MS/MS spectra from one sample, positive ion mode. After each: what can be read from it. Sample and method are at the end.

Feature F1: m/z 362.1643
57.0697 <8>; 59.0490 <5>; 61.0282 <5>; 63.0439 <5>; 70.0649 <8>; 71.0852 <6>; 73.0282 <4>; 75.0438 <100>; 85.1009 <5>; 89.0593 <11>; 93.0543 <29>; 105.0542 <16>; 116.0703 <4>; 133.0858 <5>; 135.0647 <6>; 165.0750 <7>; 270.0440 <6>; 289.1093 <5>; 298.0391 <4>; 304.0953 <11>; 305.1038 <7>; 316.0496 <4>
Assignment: Formula candidates: C12H28NO11+, score 0.67. Assuming C12H28NO11+: peaks explained: 165.0750 C6H13O5+, 135.0647 C5H11O4+, 133.0858 C6H13O3+, 105.0542 C4H9O3+, 93.0543 C3H9O3+, 89.0593 C4H9O2+, 85.1009 C6H13+, 75.0438 C3H7O2+, 73.0282 C3H5O2+, 71.0852 C5H11+, 63.0439 C2H7O2+, 61.0282 C2H5O2+, 59.0490 C3H7O+, 57.0697 C4H9+. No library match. Retention time: 10.2 min.

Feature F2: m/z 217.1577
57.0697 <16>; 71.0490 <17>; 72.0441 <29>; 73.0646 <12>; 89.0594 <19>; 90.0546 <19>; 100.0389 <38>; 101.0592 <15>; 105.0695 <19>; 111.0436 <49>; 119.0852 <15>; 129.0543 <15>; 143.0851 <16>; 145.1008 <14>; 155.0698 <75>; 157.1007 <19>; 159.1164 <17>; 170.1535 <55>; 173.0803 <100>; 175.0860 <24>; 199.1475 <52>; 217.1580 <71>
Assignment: Tentative composition C15H21O+. Much of the strong signal is not assigned to this ion. Retention time: 10.2 min.

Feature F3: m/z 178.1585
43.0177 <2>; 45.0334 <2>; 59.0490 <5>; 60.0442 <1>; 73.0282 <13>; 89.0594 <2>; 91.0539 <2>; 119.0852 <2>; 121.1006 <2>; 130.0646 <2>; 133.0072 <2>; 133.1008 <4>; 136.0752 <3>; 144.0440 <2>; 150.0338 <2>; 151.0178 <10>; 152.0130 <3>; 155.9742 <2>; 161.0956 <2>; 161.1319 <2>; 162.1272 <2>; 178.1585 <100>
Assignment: C12H20N+; most likely C12H19N as [M+H]+. No structure assigned. Retention time: 10.2 min.

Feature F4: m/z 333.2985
57.0697 <52> C4H9+; 59.0490 <14> C3H7O+; 69.0697 <6> C5H9+; 70.0650 <7>; 71.0853 <54> C5H11+; 73.0281 <23> C3H5O2+; 85.1009 <45> C6H13+; 86.0960 <4>; 87.0438 <34> C4H7O2+; 89.0594 <100>; 99.1164 <5> C7H15+; 101.0595 <5> C5H9O2+; 107.0698 <8> C4H11O3+; 107.0850 <4> C8H11+; 116.0703 <4>; 133.0855 <30>; 135.0649 <5> C5H11O4+; 151.0961 <13> C6H15O4+; 195.1223 <10>; 227.1998 <50>; 228.2033 <14>; 265.0023 <4>
Assignment: Tentatively 2-[2-(2-tridecoxyethoxy)ethoxy]ethanol, CCCCCCCCCCCCCOCCOCCOCCO or a related isomer (C19H40O4, [M+H]+). Class: Organooxygen compounds. Retention time: 10.3 min.
Chance of each structure for C19H40O4 [M+H]+: 2-[2-(2-tridecoxyethoxy)ethoxy]ethanol, CCCCCCCCCCCCCOCCOCCOCCO: 29%; 2-[2-[2-(11-methyldodecoxy)ethoxy]ethoxy]ethanol, CC(C)CCCCCCCCCCOCCOCCOCCO: 4%; not listed: 67%

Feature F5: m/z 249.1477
57.0334 <16> C3H5O+; 57.0698 <28> C4H9+; 59.0490 <100> C3H7O+; 73.0281 <20> C3H5O2+; 81.0696 <22> C6H9+; 97.0645 <21> C6H9O+; 101.0593 <26> C5H9O2+; 107.0852 <21> C8H11+; 109.0645 <17> C7H9O+; 115.0749 <54> C6H11O2+; 144.9944 <19>; 161.0956 <80> C11H13O+ loss of C4H8O2; 176.9714 <20>; 189.1264 <32> C13H17O+ loss of C2H4O2; 191.1063 <17> C12H15O2+ loss of C3H6O; 193.1215 <44> C12H17O2+ loss of C3H4O; 203.1425 <19> C14H19O+ loss of CH2O2; 221.0466 <100>; 225.8845 <19>; 226.9225 <68>; 231.1370 <46> C15H19O2+ loss of H2O; 249.1481 <57> precursor
Assignment: C15H21O3+; most likely C15H20O3 as [M+H]+. No structure assigned. Retention time: 10.3 min.

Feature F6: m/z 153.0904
43.0177 <29> C2H3O+; 45.0333 <14> C2H5O+; 59.0489 <22> C3H7O+ loss of C6H6O; 71.0489 <14> C4H7O+ loss of C5H6O; 71.9517 <11>; 81.0696 <12> C6H9+ loss of C3H4O2; 83.0488 <12> C5H7O+ loss of C4H6O; 93.0695 <30> C7H9+ loss of C2H4O2; 95.0488 <33> C6H7O+ loss of C3H6O; 95.0852 <14> C7H11+ loss of C2H2O2; 97.0643 <14> C6H9O+ loss of C3H4O; 107.0851 <29> C8H11+ loss of CH2O2; 109.0644 <17> C7H9O+ loss of C2H4O; 109.1008 <17> C8H13+ loss of CO2; 111.0800 <25> C7H11O+ loss of C2H2O; 111.9679 <24>; 125.0592 <13> C7H9O2+ loss of C2H4; 126.0138 <41>; 129.9786 <11>; 135.0801 <17> C9H11O+ loss of H2O; 135.1163 <19>; 153.0905 <100> precursor
Assignment: C9H13O2+; most likely C9H12O2 as [M+H]+. No structure assigned. Retention time: 10.2 min.

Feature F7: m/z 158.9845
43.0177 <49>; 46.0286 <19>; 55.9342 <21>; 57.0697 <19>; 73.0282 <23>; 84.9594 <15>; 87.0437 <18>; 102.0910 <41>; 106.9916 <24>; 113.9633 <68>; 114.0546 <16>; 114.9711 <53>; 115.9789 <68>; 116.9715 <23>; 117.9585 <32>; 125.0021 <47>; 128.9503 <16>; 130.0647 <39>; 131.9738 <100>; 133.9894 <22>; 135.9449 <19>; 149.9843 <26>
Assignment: Reads as iron adduct ion (FeC3H7N2O2+). Retention time: 10.3 min.

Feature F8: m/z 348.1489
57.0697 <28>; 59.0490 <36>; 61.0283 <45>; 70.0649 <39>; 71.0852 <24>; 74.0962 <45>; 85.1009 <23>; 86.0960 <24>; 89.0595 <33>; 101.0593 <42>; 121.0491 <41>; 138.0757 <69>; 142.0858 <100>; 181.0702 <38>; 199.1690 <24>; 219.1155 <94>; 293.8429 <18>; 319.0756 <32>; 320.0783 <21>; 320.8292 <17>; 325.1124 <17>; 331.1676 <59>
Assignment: Small ions: 142.0858 C7H12NO2+, 121.0491 C4H9O4+, 101.0593 C5H9O2+, 89.0595 C4H9O2+, 86.0960 C5H12N+, 85.1009 C6H13+, 74.0962 C4H12N+, 71.0852 C5H11+, 70.0649 C4H8N+, 61.0283 C2H5O2+, 59.0490 C3H7O+, 57.0697 C4H9+. Commonly read as 89.0595 (polyethylene glycol unit), 86.0960 (leucine or isoleucine immonium), 70.0649 (proline immonium), though other structures fit. No confident formula. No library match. Retention time: 10.2 min.

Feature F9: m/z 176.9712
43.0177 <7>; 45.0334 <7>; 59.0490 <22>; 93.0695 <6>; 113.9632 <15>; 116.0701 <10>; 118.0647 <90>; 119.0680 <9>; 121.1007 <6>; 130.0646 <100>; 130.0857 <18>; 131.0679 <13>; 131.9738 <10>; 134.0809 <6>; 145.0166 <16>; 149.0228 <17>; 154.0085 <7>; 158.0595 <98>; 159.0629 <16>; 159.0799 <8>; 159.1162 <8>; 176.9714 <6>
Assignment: No confident formula. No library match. Retention time: 10.2 min.

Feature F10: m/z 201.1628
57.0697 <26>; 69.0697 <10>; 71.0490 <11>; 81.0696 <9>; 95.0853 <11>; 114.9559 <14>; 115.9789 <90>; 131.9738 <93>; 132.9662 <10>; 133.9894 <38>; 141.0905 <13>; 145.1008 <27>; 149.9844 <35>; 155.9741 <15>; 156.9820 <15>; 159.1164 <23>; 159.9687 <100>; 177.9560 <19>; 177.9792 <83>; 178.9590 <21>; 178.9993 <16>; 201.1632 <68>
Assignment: Tentative composition C15H21+. Much of the strong signal is not assigned to this ion. Retention time: 10.3 min.

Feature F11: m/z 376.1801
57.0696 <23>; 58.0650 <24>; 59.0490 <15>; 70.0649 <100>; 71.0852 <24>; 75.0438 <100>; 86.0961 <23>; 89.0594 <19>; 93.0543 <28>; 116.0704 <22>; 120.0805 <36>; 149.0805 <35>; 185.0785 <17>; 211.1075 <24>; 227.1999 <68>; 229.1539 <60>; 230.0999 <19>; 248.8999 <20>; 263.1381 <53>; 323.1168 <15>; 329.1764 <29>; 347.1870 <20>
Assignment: Small ions: 149.0805 C6H13O4+, 120.0805 C8H10N+, 116.0704 C5H10NO2+, 93.0543 C3H9O3+, 89.0594 C4H9O2+, 86.0961 C5H12N+, 75.0438 C3H7O2+, 71.0852 C5H11+, 70.0649 C4H8N+, 59.0490 C3H7O+, 58.0650 C3H8N+, 57.0696 C4H9+. Commonly read as 120.0805 (phenylalanine immonium), 89.0594 (polyethylene glycol unit), 70.0649 (proline immonium), though other structures fit. No confident formula. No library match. Retention time: 10.1 min.

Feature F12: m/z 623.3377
70.0649 <83> C4H8N+; 167.0809 <7> C8H11N2O2+; 183.1483 <4> C10H19N2O+; 212.1023 <30> C9H14N3O3+; 229.1540 <100> C11H21N2O3+; 230.1576 <5>; 281.1488 <21> C14H21N2O4+; 309.1433 <15> C15H21N2O5+; 350.1693 <6> C17H24N3O5+; 395.1919 <6> C18H27N4O6+; 447.2227 <4>; 527.1917 <5>
Assignment: C29H47N6O9+; most likely C29H46N6O9 as [M+H]+. No structure assigned. Retention time: 10.2 min.

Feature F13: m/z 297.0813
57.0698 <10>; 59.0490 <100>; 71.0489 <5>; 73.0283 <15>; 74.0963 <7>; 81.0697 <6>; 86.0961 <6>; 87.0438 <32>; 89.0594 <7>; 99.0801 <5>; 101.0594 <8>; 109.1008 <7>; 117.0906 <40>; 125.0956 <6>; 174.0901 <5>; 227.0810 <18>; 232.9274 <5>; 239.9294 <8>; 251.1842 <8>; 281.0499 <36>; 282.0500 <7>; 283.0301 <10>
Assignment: Small ions: 101.0594 C5H9O2+, 89.0594 C4H9O2+, 87.0438 C4H7O2+, 86.0961 C5H12N+, 81.0697 C6H9+, 74.0963 C4H12N+, 73.0283 C3H5O2+, 71.0489 C4H7O+, 59.0490 C3H7O+, 57.0698 C4H9+. No confident formula. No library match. Retention time: 10.3 min.

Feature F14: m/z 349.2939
57.0697 <23> C4H9+; 59.0490 <11> C3H7O+; 70.0649 <5>; 71.0853 <22> C5H11+; 73.0281 <5> C3H5O2+; 85.1009 <15> C6H13+; 86.0962 <3>; 87.0437 <29> C4H7O2+; 89.0594 <30>; 101.0593 <100> C5H9O2+; 133.0854 <12>; 142.0857 <11>; 143.0893 <3>; 151.0960 <24> C6H15O4+; 199.1686 <7>; 219.1154 <6>; 227.1999 <75>; 228.2035 <8>; 325.1131 <4>; 331.1678 <4>; 332.1707 <4>
Assignment: Tentatively 2-[2-[2-(2-undecoxyethoxy)ethoxy]ethoxy]ethanol, CCCCCCCCCCCOCCOCCOCCOCCO or a related isomer (C19H40O5, [M+H]+). Class: Organooxygen compounds. Retention time: 10.2 min.
Chance of each structure for C19H40O5 [M+H]+: 2-[2-[2-(2-undecoxyethoxy)ethoxy]ethoxy]ethanol, CCCCCCCCCCCOCCOCCOCCOCCO: 40%; 2-[2-[2-[2-(3-methyldecoxy)ethoxy]ethoxy]ethoxy]ethanol, CCCCCCCC(C)CCOCCOCCOCCOCCO: 4%; 2-[2-[2-[2-(2-methyldecoxy)ethoxy]ethoxy]ethoxy]ethanol, CCCCCCCCC(C)COCCOCCOCCOCCO: 4%; not listed: 52%

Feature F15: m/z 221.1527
57.0697 <30> C4H9+; 59.0489 <24> C3H7O+; 87.0437 <31> C4H7O2+; 107.0852 <12> C8H11+; 109.1008 <16> C8H13+; 111.0801 <26> C7H11O+; 121.0644 <15> C8H9O+; 130.9660 <15>; 132.9817 <15>; 135.1164 <12> C10H15+ loss of C4H6O2; 137.0956 <16> C9H13O+ loss of C5H8O; 144.9816 <100>; 145.9657 <21>; 153.0905 <14> C9H13O2+ loss of C5H8; 162.9923 <17>; 163.1113 <13> C11H15O+ loss of C3H6O; 165.0904 <18> C10H13O2+ loss of C4H8; 175.1476 <25> C13H19+ loss of CH2O2; 193.1581 <30> C13H21O+ loss of CO; 203.1426 <13> C14H19O+ loss of H2O; 203.1790 <16>; 221.1529 <50> precursor
Assignment: C14H21O2+; most likely C14H20O2 as [M+H]+. No structure assigned. Retention time: 10.2 min.

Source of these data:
Sample origin: Archangium primigenium
MS platform: Orbitrap Fusion
Method: Orbitrap Fusion
Dataset: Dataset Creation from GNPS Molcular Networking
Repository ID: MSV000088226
